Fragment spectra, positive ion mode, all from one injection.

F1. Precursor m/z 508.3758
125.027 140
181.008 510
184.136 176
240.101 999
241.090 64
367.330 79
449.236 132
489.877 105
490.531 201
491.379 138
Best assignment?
Ion formula probably C26H55NO6P+. Retention 9.7 min.

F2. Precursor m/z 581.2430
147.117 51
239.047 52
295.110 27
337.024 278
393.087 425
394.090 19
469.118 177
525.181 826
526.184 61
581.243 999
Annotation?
Mass differences fit C4H8 to 525.181. Low-mass fragments fit 147.117 C11H15+. Retention 7.9 min.

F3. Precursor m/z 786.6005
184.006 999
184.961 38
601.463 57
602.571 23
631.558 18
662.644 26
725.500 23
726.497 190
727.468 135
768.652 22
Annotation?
Ion formula probably C44H85NO8P+. Retention 21.5 min.

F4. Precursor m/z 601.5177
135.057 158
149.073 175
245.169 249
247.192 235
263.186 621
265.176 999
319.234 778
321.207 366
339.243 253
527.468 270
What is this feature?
Ion formula probably C39H69O4+. This scan alone may not settle the call. Much of the strong signal is not assigned to this ion. Retention 19.5 min.

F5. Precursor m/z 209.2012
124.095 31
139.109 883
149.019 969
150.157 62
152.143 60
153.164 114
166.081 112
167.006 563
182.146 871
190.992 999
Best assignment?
Low-mass fragments fit 153.164 C11H21+, 152.143 C10H18N+. Retention 31.1 min.

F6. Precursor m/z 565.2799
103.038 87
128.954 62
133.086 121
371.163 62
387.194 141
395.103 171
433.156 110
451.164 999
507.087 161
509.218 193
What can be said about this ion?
Mass differences fit C4H8 to 509.218. Low-mass fragments fit 133.086 C6H13O3+, 103.038 C4H7O3+. Retention 5.1 min.

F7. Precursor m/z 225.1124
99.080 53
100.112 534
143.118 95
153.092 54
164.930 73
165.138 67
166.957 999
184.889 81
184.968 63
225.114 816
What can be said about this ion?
Low-mass fragments fit 143.118 C7H15N2O+, 99.080 C6H11O+. Retention 3.8 min.

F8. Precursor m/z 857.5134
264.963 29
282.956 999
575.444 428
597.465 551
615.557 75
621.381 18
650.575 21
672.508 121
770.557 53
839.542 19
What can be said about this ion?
The ion is C43H79NaO13P+. Class: Glycerophospholipids. This scan alone may not settle the call. Estimated probability 0.97. Retention 14.9 min.

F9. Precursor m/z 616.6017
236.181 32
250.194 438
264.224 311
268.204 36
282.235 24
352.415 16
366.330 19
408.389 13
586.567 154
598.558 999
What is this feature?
The ion is C41H78NO2+. This scan alone may not settle the call. Much of the strong signal is not assigned to this ion. Retention 23.9 min.

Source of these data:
Species: Homo sapiens
Acquired on: LTQ Orbitrap Velos
Run details: treatment: Zika virus infection; strain: Huh7 cell line; material: cultured cells (lipid extract); time: 48 h post infection; method: positive ion mode lipidomics, LC-MS/MS
Dataset: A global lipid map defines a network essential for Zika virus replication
